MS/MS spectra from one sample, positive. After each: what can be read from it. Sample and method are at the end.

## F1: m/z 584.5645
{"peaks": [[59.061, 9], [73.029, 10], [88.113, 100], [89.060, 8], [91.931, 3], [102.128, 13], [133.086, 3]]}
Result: Low-mass fragments fit 102.128 C6H16N+, 89.060 C4H9O2+, 88.113 C5H14N+, 73.029 C3H5O2+. Formula candidates: C36H74NO4+ 0.73. Retention time: 18.8 min.

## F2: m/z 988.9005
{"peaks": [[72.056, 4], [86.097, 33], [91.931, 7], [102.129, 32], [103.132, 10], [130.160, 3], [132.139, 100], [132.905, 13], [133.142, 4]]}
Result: Low-mass fragments fit 132.139 C7H18NO+, 102.129 C6H16N+, 86.097 C5H12N+. Possible markers: 86.097 (leucine or isoleucine immonium). Retention time: 16.5 min.

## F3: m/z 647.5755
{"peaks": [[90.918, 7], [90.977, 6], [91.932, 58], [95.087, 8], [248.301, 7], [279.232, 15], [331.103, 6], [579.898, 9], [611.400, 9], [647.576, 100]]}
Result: The ion is C43H76NaO2+. This scan alone may not settle the call. Retention time: 17.4 min.

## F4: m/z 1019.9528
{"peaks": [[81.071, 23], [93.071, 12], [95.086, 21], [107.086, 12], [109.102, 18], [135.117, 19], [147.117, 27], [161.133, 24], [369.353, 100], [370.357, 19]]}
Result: Low-mass fragments fit 147.117 C11H15+, 135.117 C10H15+, 109.102 C8H13+, 107.086 C8H11+, 95.086 C7H11+, 93.071 C7H9+, 81.071 C6H9+. Retention time: 17.3 min.

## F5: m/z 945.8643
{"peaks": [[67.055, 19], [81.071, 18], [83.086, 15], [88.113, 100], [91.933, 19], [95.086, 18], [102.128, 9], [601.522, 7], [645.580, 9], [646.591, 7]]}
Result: Ion formula probably C60H114NO6+. Class: Glycerolipids. The selected precursor is its M+1 isotope peak. (p = 0.89). Retention time: 17.2 min.

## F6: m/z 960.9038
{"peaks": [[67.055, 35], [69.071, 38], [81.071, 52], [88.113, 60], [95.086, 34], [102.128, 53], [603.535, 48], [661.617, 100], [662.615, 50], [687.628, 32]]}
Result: Ion formula probably C61H118NO6+. This scan alone may not settle the call. (p = 0.89). Retention time: 17.6 min.
Fragment ions: 687.628 C45H83O4+; 662.615 C42H80NO4+; 661.617 C43H81O4+; 603.535 C39H71O4+; 95.086 C7H11+; 81.071 C6H9+; 69.071 C5H9+; 67.055 C5H7+

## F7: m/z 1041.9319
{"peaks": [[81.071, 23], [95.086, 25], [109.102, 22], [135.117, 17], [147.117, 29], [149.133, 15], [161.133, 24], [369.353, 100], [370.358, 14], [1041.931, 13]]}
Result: Low-mass fragments fit 161.133 C12H17+, 149.133 C11H17+, 147.117 C11H15+, 135.117 C10H15+, 109.102 C8H13+, 95.086 C7H11+, 81.071 C6H9+. Retention time: 16.7 min.

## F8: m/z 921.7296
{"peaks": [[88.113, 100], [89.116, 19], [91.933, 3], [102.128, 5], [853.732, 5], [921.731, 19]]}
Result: Low-mass fragments fit 102.128 C6H16N+, 88.113 C5H14N+. Retention time: 16.6 min.

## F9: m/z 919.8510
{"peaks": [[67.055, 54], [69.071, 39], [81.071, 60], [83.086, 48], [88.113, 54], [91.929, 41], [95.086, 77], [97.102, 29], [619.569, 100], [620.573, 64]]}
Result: Ion formula probably C57H111N2O6+. This ion alone may not settle the call. (p = 0.89). Retention time: 17.2 min.
Fragment ions: 97.102 C7H13+; 95.086 C7H11+; 88.113 C5H14N+; 83.086 C6H11+; 81.071 C6H9+; 69.071 C5H9+; 67.055 C5H7+

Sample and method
Sample origin: Homo sapiens
Mass spectrometer: Q-Exactive
Preparation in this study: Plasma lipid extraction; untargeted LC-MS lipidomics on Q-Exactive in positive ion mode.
Method: positive mode LC-MS, Q-Exactive
Material: plasma
Clinical group: early-stage lung cancer
Study: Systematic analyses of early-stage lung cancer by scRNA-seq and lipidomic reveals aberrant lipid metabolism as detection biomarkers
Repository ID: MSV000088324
